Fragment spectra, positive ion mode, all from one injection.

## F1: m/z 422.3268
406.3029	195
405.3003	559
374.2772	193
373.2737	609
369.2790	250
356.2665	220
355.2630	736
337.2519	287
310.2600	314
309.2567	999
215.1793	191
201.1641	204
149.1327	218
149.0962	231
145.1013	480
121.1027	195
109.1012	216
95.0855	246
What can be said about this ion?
[M+NH4]+ of C25H40O4; probably methyl (3alpha)-3-hydroxy-12-oxocholan-24-oate, COC(=O)CCC(C)C1CCC2C3CCC4CC(O)CCC4(C)C3CC(=O)C12C or a near isomer. Confidence 0.90. RT = 5.3 min.
Peaks: 95.0855 = C7H11+; 109.1012 = C8H13+; 121.1027 = C9H13+; 145.1013 = C11H13+; 149.0962 = C10H13O+; 149.1327 = C11H17+; 201.1641 = C15H21+; 215.1793 = C16H23+; 309.2567 = C23H33+ loss of C2H11NO4; 337.2519 = C24H33O+ loss of CH11NO3; 355.2630 = C24H35O2+ loss of CH9NO2; 369.2790 = C25H37O2+ loss of 2 H2O + NH3; 373.2737 = C24H37O3+ loss of CH7NO; 405.3003 = C25H41O4+ loss of NH3
Structure candidates for C25H40O4 [M+NH4]+, most likely first: methyl (3alpha)-3-hydroxy-12-oxocholan-24-oate, COC(=O)CCC(C)C1CCC2C3CCC4CC(O)CCC4(C)C3CC(=O)C12C, p=35%; COC1CCC2(C)C(CCC3C2CC(=O)C2(C)C(C(C)CCC(=O)O)CCC32)C1, p=9%; COC(=O)CCC(C)C1CCC2C3CCC4CCCCC4(C)C3C(O)C(=O)C12C, p=3%; something else, p=53%

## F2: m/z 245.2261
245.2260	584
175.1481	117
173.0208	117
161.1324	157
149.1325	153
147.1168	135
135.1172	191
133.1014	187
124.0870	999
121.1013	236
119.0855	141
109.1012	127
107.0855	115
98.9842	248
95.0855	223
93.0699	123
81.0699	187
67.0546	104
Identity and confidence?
Ion formula C18H29+; adduct and structure open. Confidence 1.00. RT = 5.3 min.
Peaks: 67.0546 = C5H7+ loss of C13H22; 81.0699 = C6H9+ loss of C12H20; 93.0699 = C7H9+ loss of C11H20; 95.0855 = C7H11+ loss of C11H18; 107.0855 = C8H11+ loss of C10H18; 109.1012 = C8H13+ loss of C10H16; 119.0855 = C9H11+ loss of C9H18; 121.1013 = C9H13+ loss of C9H16; 133.1014 = C10H13+ loss of C8H16; 135.1172 = C10H15+ loss of C8H14; 147.1168 = C11H15+ loss of C7H14; 149.1325 = C11H17+ loss of C7H12; 161.1324 = C12H17+ loss of C6H12; 175.1481 = C13H19+ loss of C5H10; 245.2260 = C18H29+ precursor
Structure candidates for C18H30O [M+H-H2O]+, most likely first: octadeca-7,9,12,15-tetraen-6-ol, CCC=CCC=CCC=CC=CC(O)CCCCC, p=5%; something else, p=95%

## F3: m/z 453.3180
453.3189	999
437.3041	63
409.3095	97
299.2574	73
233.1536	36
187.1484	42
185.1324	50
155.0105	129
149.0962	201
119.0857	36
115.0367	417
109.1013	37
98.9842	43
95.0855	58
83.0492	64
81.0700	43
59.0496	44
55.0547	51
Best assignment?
Tentative composition C24H46NaO6+. This scan alone may not settle the call. Confidence 0.72. RT = 5.3 min.
Peaks: 55.0547 = C4H7+; 59.0496 = C3H7O+; 81.0700 = C6H9+; 83.0492 = C5H7O+; 95.0855 = C7H11+; 109.1013 = C8H13+; 115.0367 = C3H8NaO3+; 119.0857 = C9H11+; 149.0962 = C10H13O+; 185.1324 = C14H17+; 187.1484 = C14H19+; 233.1536 = C15H21O2+; 299.2574 = C18H35O3+ loss of C6H11NaO3; 453.3189 = C24H46NaO6+ precursor

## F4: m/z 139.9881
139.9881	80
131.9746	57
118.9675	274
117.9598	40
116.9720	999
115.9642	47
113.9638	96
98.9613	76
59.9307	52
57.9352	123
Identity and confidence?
Likely inorganic or metal-containing ion. Confidence 0.80. RT = 5.3 min

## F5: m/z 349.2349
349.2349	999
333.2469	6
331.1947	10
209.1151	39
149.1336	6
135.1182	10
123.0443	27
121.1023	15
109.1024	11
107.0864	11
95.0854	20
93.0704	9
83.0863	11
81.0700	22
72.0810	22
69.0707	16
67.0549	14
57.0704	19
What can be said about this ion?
Tentative composition C19H34NaO4+. This scan alone may not settle the call. Confidence 0.73. RT = 5.4 min.
Peaks: 57.0704 = C4H9+; 67.0549 = C5H7+; 69.0707 = C5H9+; 81.0700 = C6H9+; 83.0863 = C6H11+; 93.0704 = C7H9+; 95.0854 = C7H11+; 107.0864 = C8H11+; 109.1024 = C8H13+; 121.1023 = C9H13+; 123.0443 = C7H7O2+; 135.1182 = C10H15+; 149.1336 = C11H17+; 209.1151 = C10H18NaO3+ loss of C9H16O; 349.2349 = C19H34NaO4+ precursor

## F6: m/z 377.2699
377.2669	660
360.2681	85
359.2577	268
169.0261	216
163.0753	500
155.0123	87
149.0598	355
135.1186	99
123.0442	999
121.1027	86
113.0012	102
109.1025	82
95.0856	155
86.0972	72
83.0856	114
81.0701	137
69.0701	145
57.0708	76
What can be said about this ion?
Tentative composition C23H37O4+. This ion alone may not settle the call. Confidence 0.69. RT = 5.4 min.
Peaks: 57.0708 = C4H9+; 69.0701 = C5H9+; 81.0701 = C6H9+; 83.0856 = C6H11+; 95.0856 = C7H11+; 109.1025 = C8H13+; 121.1027 = C9H13+; 123.0442 = C7H7O2+; 149.0598 = C9H9O2+; 163.0753 = C10H11O2+; 359.2577 = C23H35O3+ loss of H2O; 377.2669 = C23H37O4+ precursor

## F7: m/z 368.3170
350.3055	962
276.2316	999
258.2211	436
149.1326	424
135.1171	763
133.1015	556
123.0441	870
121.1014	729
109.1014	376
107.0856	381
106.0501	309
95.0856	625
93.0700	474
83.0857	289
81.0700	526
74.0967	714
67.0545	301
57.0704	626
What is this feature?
Precursor loses H2O to 350.3055. Small ions: 149.1326 C11H17+, 135.1171 C10H15+, 133.1015 C10H13+, 121.1014 C9H13+, 109.1014 C8H13+, 107.0856 C8H11+, 106.0501 C3H8NO3+, 95.0856 C7H11+, 93.0700 C7H9+, 83.0857 C6H11+, 81.0700 C6H9+, 74.0967 C4H12N+, 67.0545 C5H7+, 57.0704 C4H9+. RT = 5.4 min

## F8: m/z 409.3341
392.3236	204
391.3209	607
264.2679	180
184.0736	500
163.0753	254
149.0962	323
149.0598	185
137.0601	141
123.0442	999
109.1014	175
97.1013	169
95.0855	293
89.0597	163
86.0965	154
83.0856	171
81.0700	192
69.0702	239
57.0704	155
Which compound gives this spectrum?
Small ions: 109.1014 C8H13+, 97.1013 C7H13+, 95.0855 C7H11+, 89.0597 C4H9O2+, 86.0965 C5H12N+, 83.0856 C6H11+, 81.0700 C6H9+, 69.0702 C5H9+, 57.0704 C4H9+. RT = 5.4 min

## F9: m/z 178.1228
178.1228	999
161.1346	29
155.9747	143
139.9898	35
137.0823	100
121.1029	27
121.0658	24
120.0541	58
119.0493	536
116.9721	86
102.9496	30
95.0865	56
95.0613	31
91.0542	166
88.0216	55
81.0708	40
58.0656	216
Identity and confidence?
C11H16NO+; most likely C11H16NO as [M]+. No structure assigned. Confidence 0.83. RT = 5.4 min.
Peaks: 58.0656 = C3H8N+ loss of C8H8O; 81.0708 = C6H9+ loss of C5H7NO; 91.0542 = C7H7+ loss of C4H9NO; 95.0865 = C7H11+ loss of C4H5NO; 119.0493 = C8H7O+ loss of C3H9N; 121.0658 = C8H9O+ loss of C3H7N; 178.1228 = C11H16NO+ precursor
Structure candidates for C11H16NO [M]+, most likely first: (2-formylphenyl)methyl-trimethylazanium, C[N+](C)(C)Cc1ccccc1C=O, p=35%; trimethyl(phenacyl)azanium, C[N+](C)(C)CC(=O)c1ccccc1, p=14%; (3-formylphenyl)methyl-trimethylazanium, C[N+](C)(C)Cc1cccc(C=O)c1, p=12%; (4-formylphenyl)methyl-trimethylazanium, C[N+](C)(C)Cc1ccc(C=O)cc1, p=10%; something else, p=29%

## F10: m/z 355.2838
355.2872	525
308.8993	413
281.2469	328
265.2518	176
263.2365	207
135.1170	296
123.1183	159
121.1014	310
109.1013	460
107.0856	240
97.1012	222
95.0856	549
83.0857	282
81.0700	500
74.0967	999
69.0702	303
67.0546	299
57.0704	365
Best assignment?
Ion formula C21H39O4+; adduct and structure open. Confidence 0.98. RT = 5.4 min.
Peaks: 57.0704 = C4H9+; 67.0546 = C5H7+; 69.0702 = C5H9+; 81.0700 = C6H9+; 83.0857 = C6H11+; 95.0856 = C7H11+; 97.1012 = C7H13+; 107.0856 = C8H11+; 109.1013 = C8H13+; 121.1014 = C9H13+; 123.1183 = C9H15+; 135.1170 = C10H15+; 263.2365 = C18H31O+ loss of C3H8O3; 265.2518 = C18H33O+ loss of C3H6O3; 281.2469 = C18H33O2+ loss of C3H6O2; 355.2872 = C21H39O4+ precursor

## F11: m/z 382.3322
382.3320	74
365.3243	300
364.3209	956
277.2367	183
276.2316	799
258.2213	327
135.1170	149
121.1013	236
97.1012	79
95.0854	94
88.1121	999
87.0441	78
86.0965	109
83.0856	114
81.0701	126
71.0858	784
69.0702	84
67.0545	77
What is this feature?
C23H44NO3+; most likely C23H43NO3 as [M+H]+. No structure assigned. Confidence 0.85. RT = 5.4 min.
Peaks: 67.0545 = C5H7+; 69.0702 = C5H9+; 71.0858 = C5H11+; 81.0701 = C6H9+; 83.0856 = C6H11+; 86.0965 = C5H12N+; 87.0441 = C4H7O2+; 88.1121 = C5H14N+; 95.0854 = C7H11+; 97.1012 = C7H13+; 121.1013 = C9H13+; 135.1170 = C10H15+; 364.3209 = C23H42NO2+ loss of H2O; 382.3320 = C23H44NO3+ precursor

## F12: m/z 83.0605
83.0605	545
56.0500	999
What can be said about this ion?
C4H7N2+; most likely C4H6N2 as [M+H]+. No structure assigned. Confidence 0.83. RT = 5.5 min.
Peaks: 56.0500 = C3H6N+ loss of HCN; 83.0605 = C4H7N2+ precursor
Structure candidates for C4H6N2 [M+H]+, most likely first: Fomepizole, Cc1cn[nH]c1, p=29%; 4-methylimidazole, Cc1cnc[nH]1, p=8%; 1-Methylimidazole, Cn1ccnc1, p=8%; 2-Methylimidazole, Cc1ncc[nH]1, p=4%; something else, p=51%

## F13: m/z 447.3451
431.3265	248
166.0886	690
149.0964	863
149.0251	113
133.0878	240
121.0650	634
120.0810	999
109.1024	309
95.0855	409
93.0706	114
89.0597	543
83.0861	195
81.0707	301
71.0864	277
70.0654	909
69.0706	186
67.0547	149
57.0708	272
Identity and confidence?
Small ions: 120.0810 C8H10N+, 109.1024 C8H13+, 95.0855 C7H11+, 93.0706 C7H9+, 89.0597 C4H9O2+, 83.0861 C6H11+, 81.0707 C6H9+, 71.0864 C5H11+, 70.0654 C4H8N+, 69.0706 C5H9+, 67.0547 C5H7+, 57.0708 C4H9+. RT = 5.5 min

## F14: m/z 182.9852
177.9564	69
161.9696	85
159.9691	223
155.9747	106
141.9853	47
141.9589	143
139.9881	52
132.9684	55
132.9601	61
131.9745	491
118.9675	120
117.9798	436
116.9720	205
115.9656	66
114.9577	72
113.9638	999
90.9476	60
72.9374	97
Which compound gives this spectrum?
Likely inorganic or metal-containing ion. Confidence 0.80. RT = 5.5 min

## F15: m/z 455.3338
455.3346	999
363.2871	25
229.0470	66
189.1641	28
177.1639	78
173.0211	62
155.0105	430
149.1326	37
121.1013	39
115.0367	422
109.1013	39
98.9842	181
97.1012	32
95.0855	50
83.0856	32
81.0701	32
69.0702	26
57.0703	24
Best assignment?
C24H48NaO6+; most likely C24H48O6 as [M+Na]+. No structure assigned. Confidence 0.86. RT = 5.5 min.
Peaks: 57.0703 = C4H9+; 69.0702 = C5H9+; 81.0701 = C6H9+; 83.0856 = C6H11+; 95.0855 = C7H11+; 97.1012 = C7H13+; 109.1013 = C8H13+; 115.0367 = C3H8NaO3+; 121.1013 = C9H13+; 149.1326 = C11H17+; 177.1639 = C13H21+; 189.1641 = C14H21+; 455.3346 = C24H48NaO6+ precursor

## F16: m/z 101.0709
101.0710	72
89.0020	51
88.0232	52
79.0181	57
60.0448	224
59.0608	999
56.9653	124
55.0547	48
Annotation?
C4H9N2O+; most likely C4H8N2O as [M+H]+. No structure assigned. Confidence 0.79. RT = 5.5 min.
Peaks: 59.0608 = C2H7N2+ loss of C2H2O; 60.0448 = C2H6NO+ loss of C2H3N; 101.0710 = C4H9N2O+ precursor
Structure candidates for C4H8N2O [M+H]+, most likely first: N-(1-aminoethenyl)acetamide, C=C(N)NC(C)=O, p=19%; N-(methyliminomethyl)acetamide, CN=CNC(C)=O, p=7%; something else, p=74%

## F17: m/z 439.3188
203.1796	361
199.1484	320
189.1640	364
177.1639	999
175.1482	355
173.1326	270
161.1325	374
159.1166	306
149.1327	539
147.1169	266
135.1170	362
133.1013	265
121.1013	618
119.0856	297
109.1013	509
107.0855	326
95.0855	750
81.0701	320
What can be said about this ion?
Small ions: 161.1325 C12H17+, 149.1327 C11H17+, 147.1169 C11H15+, 135.1170 C10H15+, 133.1013 C10H13+, 121.1013 C9H13+, 119.0856 C9H11+, 109.1013 C8H13+, 107.0855 C8H11+, 95.0855 C7H11+, 81.0701 C6H9+. RT = 5.5 min

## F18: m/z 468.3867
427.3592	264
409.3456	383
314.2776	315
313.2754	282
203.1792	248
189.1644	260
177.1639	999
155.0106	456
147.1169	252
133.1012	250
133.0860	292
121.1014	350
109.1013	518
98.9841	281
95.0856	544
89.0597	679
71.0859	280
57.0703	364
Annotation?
Tentatively Hexaethylene glycol monododecyl ether, CCCCCCCCCCCCOCCOCCOCCOCCOCCOCCO or a related isomer (C24H50O7, [M+NH4]+). This scan alone may not settle the call. Confidence 0.59. RT = 5.6 min.
Peaks: 57.0703 = C4H9+; 71.0859 = C5H11+; 95.0856 = C7H11+; 109.1013 = C8H13+; 121.1014 = C9H13+; 133.1012 = C10H13+; 147.1169 = C11H15+; 177.1639 = C13H21+; 189.1644 = C14H21+; 203.1792 = C15H23+
Structure candidates for C24H50O7 [M+NH4]+, most likely first: Hexaethylene glycol monododecyl ether, CCCCCCCCCCCCOCCOCCOCCOCCOCCOCCO, p=59%; something else, p=41%

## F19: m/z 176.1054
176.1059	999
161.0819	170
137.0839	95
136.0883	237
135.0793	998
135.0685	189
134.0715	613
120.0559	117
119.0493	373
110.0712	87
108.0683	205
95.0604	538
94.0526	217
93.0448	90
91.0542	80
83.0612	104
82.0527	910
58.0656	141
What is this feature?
Tentative composition C11H14NO+. This scan alone may not settle the call. Confidence 0.80. RT = 5.6 min.
Peaks: 58.0656 = C3H8N+ loss of C8H6O; 91.0542 = C7H7+ loss of C4H7NO; 119.0493 = C8H7O+ loss of C3H7N; 135.0793 = C9H11O+ loss of C2H3N; 176.1059 = C11H14NO+ precursor

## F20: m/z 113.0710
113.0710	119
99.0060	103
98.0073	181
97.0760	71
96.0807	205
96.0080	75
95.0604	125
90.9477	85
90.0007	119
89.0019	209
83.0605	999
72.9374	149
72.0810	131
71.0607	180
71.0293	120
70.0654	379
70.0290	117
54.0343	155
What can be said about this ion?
C5H9N2O+; most likely C5H8N2O as [M+H]+. No structure assigned. Confidence 0.76. RT = 5.6 min.
Peaks: 54.0343 = C3H4N+ loss of C2H5NO; 70.0290 = C3H4NO+ loss of C2H5N; 70.0654 = C4H8N+ loss of HNCO; 71.0607 = C3H7N2+ loss of C2H2O; 83.0605 = C4H7N2+ loss of CH2O; 95.0604 = C5H7N2+ loss of H2O; 113.0710 = C5H9N2O+ precursor

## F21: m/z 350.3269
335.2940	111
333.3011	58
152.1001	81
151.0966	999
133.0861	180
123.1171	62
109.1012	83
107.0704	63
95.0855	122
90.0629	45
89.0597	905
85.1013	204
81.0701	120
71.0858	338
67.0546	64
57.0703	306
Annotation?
Tentatively 2-[2-(2-tridecoxyethoxy)ethoxy]ethanol, CCCCCCCCCCCCCOCCOCCOCCO or a related isomer (C19H40O4, [M+NH4]+). Confidence 0.57. RT = 5.6 min.
Peaks: 57.0703 = C4H9+; 67.0546 = C5H7+; 71.0858 = C5H11+; 81.0701 = C6H9+; 85.1013 = C6H13+; 95.0855 = C7H11+; 107.0704 = C4H11O3+; 109.1012 = C8H13+; 123.1171 = C9H15+; 151.0966 = C6H15O4+ loss of C13H29N; 333.3011 = C19H41O4+ loss of NH3
Structure candidates for C19H40O4 [M+NH4]+, most likely first: 2-[2-(2-tridecoxyethoxy)ethoxy]ethanol, CCCCCCCCCCCCCOCCOCCOCCO, p=57%; 2-[2-[2-(11-methyldodecoxy)ethoxy]ethoxy]ethanol, CC(C)CCCCCCCCCCOCCOCCOCCO, p=7%; something else, p=36%

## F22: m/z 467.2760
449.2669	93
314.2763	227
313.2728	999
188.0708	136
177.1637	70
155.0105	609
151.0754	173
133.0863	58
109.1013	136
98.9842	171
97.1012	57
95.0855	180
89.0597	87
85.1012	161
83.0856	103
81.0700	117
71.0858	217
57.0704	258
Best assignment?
Tentative composition C22H44O8P+. Confidence 0.68. RT = 5.6 min.
Peaks: 57.0704 = C4H9+; 71.0858 = C5H11+; 81.0700 = C6H9+; 83.0856 = C6H11+; 85.1012 = C6H13+; 89.0597 = C4H9O2+; 95.0855 = C7H11+; 97.1012 = C7H13+; 98.9842 = H4O4P+; 109.1013 = C8H13+; 133.0863 = C6H13O3+; 151.0754 = C9H11O2+; 155.0105 = C3H8O5P+; 177.1637 = C13H21+; 313.2728 = C19H37O3+ loss of C3H7O5P; 449.2669 = C22H42O7P+ loss of H2O

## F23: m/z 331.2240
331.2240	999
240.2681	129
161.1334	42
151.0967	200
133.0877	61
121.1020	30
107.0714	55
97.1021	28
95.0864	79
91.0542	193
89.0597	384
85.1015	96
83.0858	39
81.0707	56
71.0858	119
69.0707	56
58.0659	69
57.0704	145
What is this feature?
Tentative composition C21H31O3+. Confidence 0.54. RT = 5.6 min.
Peaks: 57.0704 = C4H9+; 69.0707 = C5H9+; 71.0858 = C5H11+; 81.0707 = C6H9+; 83.0858 = C6H11+; 85.1015 = C6H13+; 91.0542 = C7H7+; 95.0864 = C7H11+; 97.1021 = C7H13+; 107.0714 = C4H11O3+; 121.1020 = C9H13+; 161.1334 = C12H17+ loss of C9H14O3; 331.2240 = C21H31O3+ precursor

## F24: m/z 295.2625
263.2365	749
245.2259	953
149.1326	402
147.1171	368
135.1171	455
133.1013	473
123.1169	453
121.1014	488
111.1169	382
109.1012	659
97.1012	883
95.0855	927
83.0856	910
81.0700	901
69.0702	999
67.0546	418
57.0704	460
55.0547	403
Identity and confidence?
A weak lead: FA 18:1;O methyl ester, C19H36O3, [M+H-H2O]+. Confidence 0.66. RT = 5.7 min.
Peaks: 55.0547 = C4H7+; 57.0704 = C4H9+; 67.0546 = C5H7+; 69.0702 = C5H9+; 81.0700 = C6H9+; 83.0856 = C6H11+; 95.0855 = C7H11+; 97.1012 = C7H13+ loss of C12H22O2; 109.1012 = C8H13+ loss of C11H22O2; 111.1169 = C8H15+ loss of C11H20O2; 121.1014 = C9H13+ loss of C10H22O2; 123.1169 = C9H15+ loss of C10H20O2; 133.1013 = C10H13+ loss of C9H22O2; 135.1171 = C10H15+ loss of C9H20O2; 147.1171 = C11H15+ loss of C8H20O2; 149.1326 = C11H17+ loss of C8H18O2; 245.2259 = C18H29+ loss of CH6O2; 263.2365 = C18H31O+ loss of CH4O

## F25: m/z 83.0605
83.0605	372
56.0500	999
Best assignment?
C4H7N2+; most likely C4H6N2 as [M+H]+. No structure assigned. Confidence 0.95. RT = 5.7 min.
Peaks: 56.0500 = C3H6N+ loss of HCN; 83.0605 = C4H7N2+ precursor
Structure candidates for C4H6N2 [M+H]+, most likely first: Fomepizole, Cc1cn[nH]c1, p=39%; 4-methylimidazole, Cc1cnc[nH]1, p=9%; something else, p=52%

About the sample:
Sample origin: Mus musculus
Mass spectrometer: Q-Exactive
Preparation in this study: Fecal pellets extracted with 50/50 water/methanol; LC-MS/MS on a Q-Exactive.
Run details: extract: 50/50 water/methanol; latitude and longitude as deposited: 32.84 N, 117.26 W; material: feces; treatment: intermittent hypoxia (IHH); genotype: LDLR knockout; dose: 8 weeks; cage: 1; setting: In chamber; medium: high-fat diet; time: collection 1
Dataset: Mouse Fecal Metabolites
MassIVE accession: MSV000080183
